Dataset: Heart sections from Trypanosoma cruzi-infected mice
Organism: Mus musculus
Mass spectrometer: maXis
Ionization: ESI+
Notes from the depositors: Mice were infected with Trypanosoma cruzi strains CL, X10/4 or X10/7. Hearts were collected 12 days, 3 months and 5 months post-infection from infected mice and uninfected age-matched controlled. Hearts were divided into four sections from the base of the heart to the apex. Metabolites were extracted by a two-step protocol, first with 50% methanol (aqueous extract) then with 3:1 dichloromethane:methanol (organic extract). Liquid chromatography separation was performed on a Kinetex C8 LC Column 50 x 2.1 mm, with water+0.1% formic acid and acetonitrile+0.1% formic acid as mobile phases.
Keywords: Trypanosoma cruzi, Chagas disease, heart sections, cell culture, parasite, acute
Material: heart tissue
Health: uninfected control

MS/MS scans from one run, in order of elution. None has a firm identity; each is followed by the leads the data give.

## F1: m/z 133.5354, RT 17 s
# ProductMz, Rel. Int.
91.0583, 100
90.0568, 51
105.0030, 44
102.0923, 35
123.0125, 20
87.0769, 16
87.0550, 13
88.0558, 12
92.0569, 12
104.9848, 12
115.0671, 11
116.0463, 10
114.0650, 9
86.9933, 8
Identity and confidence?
No confident match or formula.

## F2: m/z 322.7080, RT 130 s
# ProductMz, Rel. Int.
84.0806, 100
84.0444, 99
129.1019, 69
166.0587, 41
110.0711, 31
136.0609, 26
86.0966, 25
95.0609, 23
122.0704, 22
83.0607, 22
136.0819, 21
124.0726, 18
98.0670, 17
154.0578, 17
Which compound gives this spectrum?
By mass alone: 95.0609 C5H7N2+, 86.0966 C5H12N+, 84.0806 C5H10N+, 83.0607 C4H7N2+. Possible markers: 86.0966 (leucine or isoleucine immonium), 84.0806 (lysine or pipecolate immonium).

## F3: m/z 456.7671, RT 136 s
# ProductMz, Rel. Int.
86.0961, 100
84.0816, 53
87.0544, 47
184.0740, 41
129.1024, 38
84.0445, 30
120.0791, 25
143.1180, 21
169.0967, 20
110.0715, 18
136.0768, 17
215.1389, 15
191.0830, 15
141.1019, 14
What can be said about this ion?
By mass alone: 87.0544 C3H7N2O+, 86.0961 C5H12N+, 84.0816 C5H10N+, 84.0445 C4H6NO+. Possible markers: 84.0816 (lysine or pipecolate immonium), 84.0445 (glutamate or glutamine fragment).

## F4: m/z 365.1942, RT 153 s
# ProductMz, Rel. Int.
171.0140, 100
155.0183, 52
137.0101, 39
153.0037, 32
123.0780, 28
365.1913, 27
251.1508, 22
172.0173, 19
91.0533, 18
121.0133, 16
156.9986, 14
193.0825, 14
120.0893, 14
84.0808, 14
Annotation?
By mass alone: 84.0808 C5H10N+.

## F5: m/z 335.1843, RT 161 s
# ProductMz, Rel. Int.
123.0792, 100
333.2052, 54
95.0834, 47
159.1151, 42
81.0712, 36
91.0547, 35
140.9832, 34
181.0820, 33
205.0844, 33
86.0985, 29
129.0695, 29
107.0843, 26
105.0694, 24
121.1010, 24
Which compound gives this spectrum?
Ion formula probably C19H27O5+. A better scan would help confirm this.

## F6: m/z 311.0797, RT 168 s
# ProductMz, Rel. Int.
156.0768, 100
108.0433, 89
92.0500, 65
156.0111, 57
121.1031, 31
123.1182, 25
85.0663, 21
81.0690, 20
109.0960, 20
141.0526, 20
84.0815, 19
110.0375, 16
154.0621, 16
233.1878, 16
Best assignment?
Tentatively Sulfadimethoxine, COc1cc(NS(=O)(=O)c2ccc(N)cc2)nc(OC)n1 (C12H14N4O4S, [M+H]+). Estimated probability 0.56.
Annotated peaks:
81.0690 C6H9+
84.0815 C5H10N+
85.0663 C5H9O+
92.0500 C6H6N+
108.0433 C6H6NO+
123.1182 C9H15+
156.0111 C6H6NO2S+
156.0768 C6H10N3O2+
Candidates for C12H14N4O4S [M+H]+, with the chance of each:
Sulfadimethoxine, COc1cc(NS(=O)(=O)c2ccc(N)cc2)nc(OC)n1: 0.56
Sulfadoxine, COc1ncnc(NS(=O)(=O)c2ccc(N)cc2)c1OC: 0.11
sulphamoprine, COc1cc(OC)nc(NS(=O)(=O)c2ccc(N)cc2)n1: 0.07
not listed: 0.26

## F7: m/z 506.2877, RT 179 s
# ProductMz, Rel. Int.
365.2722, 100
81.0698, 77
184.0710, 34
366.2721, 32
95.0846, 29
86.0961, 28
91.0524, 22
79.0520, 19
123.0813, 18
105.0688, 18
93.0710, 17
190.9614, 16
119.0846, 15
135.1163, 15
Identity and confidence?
The ion is C24H45NO8P+. A better scan would help confirm this. Estimated probability 0.95.
Annotated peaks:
81.0698 C6H9+
86.0961 C5H12N+
91.0524 C7H7+
93.0710 C7H9+
95.0846 C7H11+
105.0688 C8H9+
119.0846 C9H11+
123.0813 C8H11O+
135.1163 C10H15+
366.2721 C18H41NO4P+

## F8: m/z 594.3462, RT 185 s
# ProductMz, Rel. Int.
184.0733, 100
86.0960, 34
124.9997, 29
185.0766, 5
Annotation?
Ion formula probably C30H54NNaO7P+. A better scan would help confirm this. Estimated probability 0.69.
Annotated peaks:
86.0960 C5H12N+

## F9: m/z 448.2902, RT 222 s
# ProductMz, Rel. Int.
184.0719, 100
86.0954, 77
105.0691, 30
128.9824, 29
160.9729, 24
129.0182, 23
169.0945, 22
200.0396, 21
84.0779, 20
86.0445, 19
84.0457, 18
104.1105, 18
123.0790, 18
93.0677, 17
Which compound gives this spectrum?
By mass alone: 86.0954 C5H12N+, 84.0457 C4H6NO+. Possible markers: 84.0457 (glutamate or glutamine fragment).

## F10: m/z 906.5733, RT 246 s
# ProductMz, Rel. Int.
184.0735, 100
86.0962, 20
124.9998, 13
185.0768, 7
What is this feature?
Ion formula probably C48H86NNaO11P+. This ion alone may not settle the call. Estimated probability 0.69.
Annotated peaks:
86.0962 C5H12N+

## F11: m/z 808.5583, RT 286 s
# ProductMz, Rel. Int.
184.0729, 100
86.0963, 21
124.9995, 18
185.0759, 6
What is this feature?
Ion formula probably C45H79NO9P+.
Annotated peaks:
86.0963 C5H12N+

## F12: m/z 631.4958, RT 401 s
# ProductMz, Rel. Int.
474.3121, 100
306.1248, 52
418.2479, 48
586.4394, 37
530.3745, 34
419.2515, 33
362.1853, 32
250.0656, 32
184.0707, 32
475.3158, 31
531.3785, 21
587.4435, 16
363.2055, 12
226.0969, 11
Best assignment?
Precursor loses C2H7N to 586.4394.

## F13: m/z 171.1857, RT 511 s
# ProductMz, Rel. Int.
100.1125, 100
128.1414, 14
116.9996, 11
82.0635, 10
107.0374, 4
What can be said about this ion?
Ion C10H23N2+, likely [M+H]+ of C10H22N2; structure open. Estimated probability 0.90.
Annotated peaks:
82.0635 C5H8N+ loss of C5H15N
100.1125 C6H14N+ loss of C4H9N
128.1414 C8H18N+ loss of C2H5N

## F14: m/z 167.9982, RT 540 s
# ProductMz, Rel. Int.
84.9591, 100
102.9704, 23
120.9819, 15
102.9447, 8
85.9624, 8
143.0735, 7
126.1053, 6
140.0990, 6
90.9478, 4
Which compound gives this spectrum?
Likely inorganic or metal-containing ion. Estimated probability 0.80.
